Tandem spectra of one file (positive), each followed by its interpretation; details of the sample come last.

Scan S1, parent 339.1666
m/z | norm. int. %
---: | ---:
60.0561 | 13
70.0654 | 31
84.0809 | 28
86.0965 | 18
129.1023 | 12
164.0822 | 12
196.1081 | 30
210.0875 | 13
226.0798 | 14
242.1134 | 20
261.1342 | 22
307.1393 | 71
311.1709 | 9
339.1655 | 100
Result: Tentative formulas, best first: C15H23N4O5+ (91% of fragment height). Neutral losses: CO to 311.1709. Low-mass fragments fit 129.1023 C6H13N2O+, 86.0965 C5H12N+, 84.0809 C5H10N+, 70.0654 C4H8N+. Eluted at 39 s.

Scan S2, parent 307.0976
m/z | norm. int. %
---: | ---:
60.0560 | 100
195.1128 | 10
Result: Unassigned. Eluted at 33 s.

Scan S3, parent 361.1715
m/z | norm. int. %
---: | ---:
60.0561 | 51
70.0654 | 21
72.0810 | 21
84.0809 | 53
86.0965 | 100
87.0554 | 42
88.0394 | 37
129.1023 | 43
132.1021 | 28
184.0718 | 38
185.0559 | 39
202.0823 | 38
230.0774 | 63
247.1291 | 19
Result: Low-mass fragments fit 132.1021 C6H14NO2+, 129.1023 C6H13N2O+, 88.0394 C3H6NO2+, 87.0554 C3H7N2O+, 86.0965 C5H12N+, 84.0809 C5H10N+, 72.0810 C4H10N+, 70.0654 C4H8N+. Eluted at 39 s.

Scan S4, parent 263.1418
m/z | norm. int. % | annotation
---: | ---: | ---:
70.0655 | 49 | C4H8N+
84.0809 | 5 | C5H10N+
86.0965 | 100 | C5H12N+
104.0530 | 4 | 
133.0316 | 4 | 
137.0599 | 4 | 
150.0584 | 19 | C5H12NO2S+
175.0753 | 6 | 
263.1408 | 18 | C11H23N2O3S+ (precursor)
Result: Ion C11H23N2O3S+, likely [M+H]+ of C11H22N2O3S; structure open. Likely class: Carboxylic acids and derivatives. (p = 0.93). Eluted at 69 s.
Chance of each structure for C11H22N2O3S [M+H]+: Leu-met, CSCCC(NC(=O)C(N)CC(C)C)C(=O)O: 0.17 | H-Ile-Met-OH, CCC(C)C(N)C(=O)NC(CCSC)C(=O)O: 0.07 | other: 0.76

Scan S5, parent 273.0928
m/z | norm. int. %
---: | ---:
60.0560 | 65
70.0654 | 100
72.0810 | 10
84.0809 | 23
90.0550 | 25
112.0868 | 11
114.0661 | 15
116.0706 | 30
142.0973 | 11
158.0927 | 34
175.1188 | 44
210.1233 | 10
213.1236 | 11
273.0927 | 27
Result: Low-mass fragments fit 114.0661 C4H8N3O+, 72.0810 C4H10N+, 70.0654 C4H8N+. Eluted at 19 s.

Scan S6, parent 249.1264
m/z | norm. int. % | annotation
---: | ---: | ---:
56.0499 | 11 | C3H6N+
104.0528 | 30 | C4H10NS+
130.0411 | 100 | C9H6O+•
131.0451 | 16 | 
201.1232 | 3 | 
249.1266 | 4 | C10H21N2O3S+ (precursor)
Result: [M+H]+ of C10H20N2O3S; a weak lead is met-val, CSCCC(N)C(=O)NC(C(=O)O)C(C)C or something close to it. Likely class: Carboxylic acids and derivatives. This scan alone may not settle the call. (p = 0.52). Eluted at 37 s.
Chance of each structure for C10H20N2O3S [M+H]+: met-val, CSCCC(N)C(=O)NC(C(=O)O)C(C)C: 0.52 | other: 0.48

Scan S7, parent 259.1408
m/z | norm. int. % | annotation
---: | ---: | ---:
60.0561 | 7 | 
70.0654 | 7 | C4H8N+
72.0810 | 9 | C4H10N+
84.0809 | 100 | C5H10N+
86.0965 | 24 | C5H12N+
116.0706 | 6 | C5H10NO2+
129.1022 | 24 | C6H13N2O+
130.0499 | 11 | C5H8NO3+
130.0863 | 6 | C6H12NO2+
143.1180 | 7 | C7H15N2O+
146.0270 | 5 | 
147.0764 | 20 | C5H11N2O3+
147.1128 | 14 | C6H15N2O2+
243.1703 | 12 | 
Result: Ion C10H19N4O4+, likely [M+H]+ of C10H18N4O4; structure open. This scan alone may not settle the call. (p = 0.78). Eluted at 22 s.

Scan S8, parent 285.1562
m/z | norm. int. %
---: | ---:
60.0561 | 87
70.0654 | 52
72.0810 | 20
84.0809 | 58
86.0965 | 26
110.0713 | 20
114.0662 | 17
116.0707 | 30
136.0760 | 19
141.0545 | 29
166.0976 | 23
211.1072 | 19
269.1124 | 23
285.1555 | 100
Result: Low-mass fragments fit 166.0976 C8H12N3O+, 136.0760 C8H10NO+, 116.0707 C5H10NO2+, 114.0662 C4H8N3O+, 110.0713 C5H8N3+, 86.0965 C5H12N+, 84.0809 C5H10N+, 72.0810 C4H10N+, 70.0654 C4H8N+. Eluted at 28 s.

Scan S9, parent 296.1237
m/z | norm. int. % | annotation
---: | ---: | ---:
70.0655 | 26 | C4H8N+
84.0809 | 94 | C5H10N+
85.0397 | 73 | C3H5N2O+
86.0965 | 37 | C5H12N+
87.0554 | 50 | C3H7N2O+
88.0393 | 31 | C3H6NO2+
129.1022 | 35 | C6H13N2O+
136.0758 | 100 | C8H10NO+
165.0547 | 96 | C9H9O3+
182.0811 | 94 | C9H12NO3+
216.0656 | 82 | C12H10NO3+ loss of CH8N2O2
237.0868 | 49 | C11H13N2O4+ loss of C2H5NO
251.1022 | 31 | C12H15N2O4+ loss of CH3NO
262.0706 | 74 | 
Result: [M+H]+ of C13H17N3O5; a weak lead is Asparaginyl-Tyrosine, NC(=O)CC(N)C(=O)NC(Cc1ccc(O)cc1)C(=O)O or something close to it. Likely class: Carboxylic acids and derivatives. (p = 0.59). Eluted at 28 s.
Chance of each structure for C13H17N3O5 [M+H]+: Asparaginyl-Tyrosine, NC(=O)CC(N)C(=O)NC(Cc1ccc(O)cc1)C(=O)O: 0.59 | other: 0.41

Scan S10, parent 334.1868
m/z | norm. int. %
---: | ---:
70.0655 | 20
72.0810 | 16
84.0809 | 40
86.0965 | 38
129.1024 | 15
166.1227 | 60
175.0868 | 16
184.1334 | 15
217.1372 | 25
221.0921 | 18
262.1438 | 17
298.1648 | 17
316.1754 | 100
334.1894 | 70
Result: Tentative formulas, best first: C16H24N5O3+ (83% of fragment height); C15H28NO7+ (70% of fragment height). Top candidate: [M+H]+ of C16H23N5O3. Assuming C16H24N5O3+: assigned ions: 316.1754 C16H22N5O2+, 221.0921 C11H13N2O3+, 184.1334 C10H18NO2+, 175.0868 C10H11N2O+, 166.1227 C10H16NO+, 129.1024 C6H13N2O+, 86.0965 C5H12N+, 84.0809 C5H10N+, 72.0810 C4H10N+, 70.0655 C4H8N+. Neutral losses: H2O to 316.1754, 2 H2O to 298.1648. Eluted at 72 s.

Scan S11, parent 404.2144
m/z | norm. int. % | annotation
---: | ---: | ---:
60.0448 | 82 | C2H6NO+
60.0561 | 49 | 
70.0654 | 29 | C4H8N+
72.0811 | 52 | C4H10N+
74.0602 | 24 | C3H8NO+
84.0808 | 43 | C5H10N+
86.0965 | 100 | C5H12N+
87.0554 | 20 | C3H7N2O+
105.0659 | 100 | C3H9N2O2+
129.1023 | 20 | C6H13N2O+
132.1018 | 25 | C6H14NO2+
181.0606 | 42 | C8H9N2O3+
216.0980 | 97 | C8H14N3O4+
273.1194 | 21 | C10H17N4O5+
Result: Tentative composition C16H30N5O7+. (p = 0.55). Eluted at 43 s.

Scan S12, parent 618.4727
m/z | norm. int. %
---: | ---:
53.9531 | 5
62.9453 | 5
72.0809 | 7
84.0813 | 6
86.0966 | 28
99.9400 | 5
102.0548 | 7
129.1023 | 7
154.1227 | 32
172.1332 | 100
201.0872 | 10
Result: Low-mass fragments fit 172.1332 C9H18NO2+, 154.1227 C9H16NO+, 129.1023 C6H13N2O+, 102.0548 C4H8NO2+, 86.0966 C5H12N+, 84.0813 C5H10N+, 72.0809 C4H10N+. Eluted at 48 s.

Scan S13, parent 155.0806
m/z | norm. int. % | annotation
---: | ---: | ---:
59.0495 | 8 | C3H7O+ loss of C4H4N2O
60.0560 | 100 | 
95.0603 | 50 | C5H7N2+ loss of C2H4O2
96.0443 | 31 | C5H6NO+ loss of C2H5NO
96.0634 | 6 | 
110.0601 | 12 | C6H8NO+ loss of CH3NO
110.0714 | 8 | 
112.0868 | 15 | 
136.0866 | 11 | 
137.0711 | 4 | C7H9N2O+ loss of H2O
155.0811 | 9 | C7H11N2O2+ (precursor)
Result: Ion C7H11N2O2+, likely [M+H]+ of C7H10N2O2; structure open. This scan alone may not settle the call. (p = 0.76). Eluted at 19 s.

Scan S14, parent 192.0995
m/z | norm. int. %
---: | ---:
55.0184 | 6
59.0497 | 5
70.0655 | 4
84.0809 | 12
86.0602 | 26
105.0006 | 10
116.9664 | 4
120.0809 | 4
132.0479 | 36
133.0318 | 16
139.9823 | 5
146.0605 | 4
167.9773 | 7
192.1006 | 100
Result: Tentative composition C9H15NNaO2+. This ion alone may not settle the call. Eluted at 44 s.

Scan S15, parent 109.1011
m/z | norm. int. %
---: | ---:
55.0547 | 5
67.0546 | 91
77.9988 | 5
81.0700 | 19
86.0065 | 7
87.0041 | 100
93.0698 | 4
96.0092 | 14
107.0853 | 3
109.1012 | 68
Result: Ion formula C8H13+; adduct and structure open. Eluted at 62 s.

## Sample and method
Species: Homo sapiens
MS platform: Q Exactive
Sample: material: stool; treatment: stored in buffer; method: C18 RP UHPLC positive, Q Exactive
Study: Neurogerm Core buffer-stored samples.
